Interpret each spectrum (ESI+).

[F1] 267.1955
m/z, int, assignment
98.9842, 100.00, 
119.0856, 7.76, C9H11+
133.1012, 11.49, C10H13+
147.1169, 4.70, C11H15+
155.0469, 7.26, 
161.0962, 6.82, 
165.0911, 7.51, C10H13O2+
189.1639, 23.68, C14H21+ loss of C2H6O3
207.1745, 46.41, C14H23O+ loss of C2H4O2
217.1589, 14.48, C15H21O+ loss of CH6O2
235.1694, 90.09, C15H23O2+ loss of CH4O
-> Ion C16H27O3+, likely [M+H]+ of C16H26O3; structure open. RT = 10.2 min

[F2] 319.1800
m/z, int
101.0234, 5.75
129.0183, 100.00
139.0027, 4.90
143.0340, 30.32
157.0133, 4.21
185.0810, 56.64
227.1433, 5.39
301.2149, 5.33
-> Low-mass fragments fit 101.0234 C4H5O3+. RT = 10.3 min

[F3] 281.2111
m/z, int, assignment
81.0701, 12.45, C6H9+
87.0442, 12.78, C4H7O2+
93.0700, 11.72, C7H9+
95.0856, 16.52, C7H11+
105.0700, 13.11, C8H9+
107.0857, 12.02, C8H11+
109.1013, 13.74, C8H13+
115.0391, 100.00, C5H7O3+
119.0856, 21.67, C9H11+
133.1013, 29.15, C10H13+
147.1170, 19.50, C11H15+
151.1119, 16.33, C10H15O+
157.1013, 13.72, 
161.0963, 11.38, 
161.1325, 12.33, C12H17+
169.1011, 11.17, 
171.1170, 13.25, 
175.0755, 11.20, 
179.1067, 21.11, C11H15O2+
183.1170, 12.03, C14H15+ loss of C3H14O3
189.1276, 16.24, 
193.1217, 31.58, C12H17O2+ loss of C5H12O
197.1327, 17.18, C15H17+ loss of C2H12O3
207.1372, 11.05, 
249.1472, 10.99, 
249.1834, 13.74, 
253.1953, 18.08, 
263.1774, 16.49, 
-> Tentative composition C17H29O3+. RT = 10.3 min

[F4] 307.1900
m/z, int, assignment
81.0701, 20.67, C6H9+
93.0700, 13.95, C7H9+
105.0700, 19.34, C8H9+
107.0856, 14.79, C8H11+
119.0856, 20.96, C9H11+
121.1012, 27.44, C9H13+
131.0856, 16.77, 
133.1012, 27.88, C10H13+
145.1012, 22.00, 
149.0962, 15.92, C10H13O+
157.1013, 14.25, C12H13+
159.1171, 16.61, C12H15+
169.1013, 16.56, 
187.1483, 20.81, C14H19+
197.1326, 15.05, C15H17+
201.1640, 25.61, C15H21+
211.1483, 48.61, C16H19+ loss of C2H8O4
215.1433, 17.04, C15H19O+ loss of C3H8O3
217.1589, 35.13, C15H21O+ loss of C3H6O3
229.1590, 100.00, C16H21O+ loss of C2H6O3
231.1745, 14.15, C16H23O+ loss of C2H4O3
239.1434, 14.81, C17H19O+ loss of CH8O3
247.1695, 20.23, C16H23O2+ loss of C2H4O2
257.1537, 48.85, C17H21O2+ loss of CH6O2
261.1851, 14.51, C17H25O2+ loss of CH2O2
275.1642, 60.01, C17H23O3+ loss of CH4O
289.1803, 28.69, C18H25O3+ loss of H2O
307.1902, 15.93, C18H27O4+ precursor
-> Ion C18H27O4+, likely [M+H]+ of C18H26O4; structure open. RT = 10.3 min

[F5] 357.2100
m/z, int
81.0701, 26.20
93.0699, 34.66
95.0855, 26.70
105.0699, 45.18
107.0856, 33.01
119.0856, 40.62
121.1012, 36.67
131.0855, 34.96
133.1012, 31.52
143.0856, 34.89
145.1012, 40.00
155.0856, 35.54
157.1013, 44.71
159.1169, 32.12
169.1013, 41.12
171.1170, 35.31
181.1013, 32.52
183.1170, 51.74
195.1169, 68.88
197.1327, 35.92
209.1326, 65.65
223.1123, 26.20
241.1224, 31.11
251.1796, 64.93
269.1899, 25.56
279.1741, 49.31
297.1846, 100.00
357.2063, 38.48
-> Low-mass fragments fit 171.1170 C13H15+, 169.1013 C13H13+, 159.1169 C12H15+, 157.1013 C12H13+, 155.0856 C12H11+, 143.0856 C11H11+, 133.1012 C10H13+, 121.1012 C9H13+, 119.0856 C9H11+, 107.0856 C8H11+, 105.0699 C8H9+, 95.0855 C7H11+, 93.0699 C7H9+, 81.0701 C6H9+. RT = 10.3 min

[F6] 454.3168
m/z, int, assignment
93.0699, 15.98, C7H9+
99.0805, 35.25, C6H11O+
105.0699, 16.54, C8H9+
107.0855, 17.21, C8H11+
109.1013, 40.28, C8H13+
119.0856, 19.71, C9H11+
131.0856, 21.03, 
143.0857, 21.91, C11H11+
145.1012, 24.27, 
147.1168, 16.81, C11H15+
155.0856, 16.17, C12H11+
157.1013, 28.12, C12H13+
159.1169, 25.12, C12H15+
169.1012, 20.17, C13H13+
171.1169, 37.60, C13H15+
183.1169, 23.13, C14H15+
185.1325, 16.26, C14H17+
195.1169, 17.64, C15H15+
197.1326, 37.99, C15H17+
211.1481, 21.23, C16H19+
213.1278, 15.43, C15H17O+
213.1636, 15.11, C16H21+
225.1277, 24.46, C16H17O+
253.1951, 44.53, 
263.1795, 22.68, 
281.1898, 100.00, 
295.2055, 20.95, 
313.2151, 48.73, 
-> Ion C25H44NO6+, likely [M+NH4]+ of C25H40O6; structure open. RT = 10.4 min.
Chance of each structure for C25H40O6 [M+NH4]+: COC1CC2(OC)OC(OC)C3C(OC(C)=O)CC(C(C)=CCC=C(C)C)C3C2C1C (0.12) | none of these (0.88)

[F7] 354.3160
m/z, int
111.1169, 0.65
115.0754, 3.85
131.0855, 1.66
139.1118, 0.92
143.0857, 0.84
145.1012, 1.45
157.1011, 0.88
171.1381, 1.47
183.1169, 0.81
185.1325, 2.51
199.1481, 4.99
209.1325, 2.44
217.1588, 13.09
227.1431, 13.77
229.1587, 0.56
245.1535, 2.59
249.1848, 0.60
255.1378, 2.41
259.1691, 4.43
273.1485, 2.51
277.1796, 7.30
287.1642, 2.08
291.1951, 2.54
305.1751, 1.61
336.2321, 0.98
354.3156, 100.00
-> Low-mass fragments fit 157.1011 C12H13+, 143.0857 C11H11+, 139.1118 C9H15O+, 115.0754 C6H11O2+. RT = 10.4 min

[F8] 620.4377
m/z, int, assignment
81.0700, 13.73, C6H9+
87.0440, 16.96, C4H7O2+
89.0598, 100.00, C4H9O2+
93.0700, 11.45, C7H9+
95.0857, 12.84, C7H11+
105.0702, 12.66, C8H9+
107.0855, 18.01, C8H11+
109.1010, 18.12, C8H13+
115.0756, 12.93, C6H11O2+
117.0548, 11.32, C5H9O3+
119.0857, 13.39, C9H11+
121.0649, 29.64, C8H9O+
121.1016, 12.61, C9H13+
131.0860, 10.99, 
133.0861, 73.39, C6H13O3+
145.1016, 13.02, 
147.0807, 19.53, C10H11O+
157.1013, 10.45, C12H13+
159.1171, 14.56, C12H15+
163.1122, 12.35, C11H15O+
165.0911, 17.97, C10H13O2+
177.1124, 21.44, C8H17O4+
197.1326, 13.54, C15H17+
209.1173, 11.92, C12H17O3+
233.1900, 30.40, C16H25O+
277.2162, 51.03, C18H29O2+
447.3475, 12.47, 
603.4145, 14.69, 
-> Tentatively CCCCCCCCc1ccc(OCCOCCOCCOCCOCCOCCOCCOCCOCCO)cc1 or a related isomer (C32H58O10, [M+NH4]+). RT = 10.4 min.
Chance of each structure for C32H58O10 [M+NH4]+: CCCCCCCCc1ccc(OCCOCCOCCOCCOCCOCCOCCOCCOCCO)cc1 (0.18) | Igepal CA, CC(C)(C)CC(C)(C)c1ccc(OCCOCCOCCOCCOCCOCCOCCOCCOCCO)cc1 (0.17) | none of these (0.65)

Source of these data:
Source given for the study: environmental samples
MS platform: Q Exactive
Run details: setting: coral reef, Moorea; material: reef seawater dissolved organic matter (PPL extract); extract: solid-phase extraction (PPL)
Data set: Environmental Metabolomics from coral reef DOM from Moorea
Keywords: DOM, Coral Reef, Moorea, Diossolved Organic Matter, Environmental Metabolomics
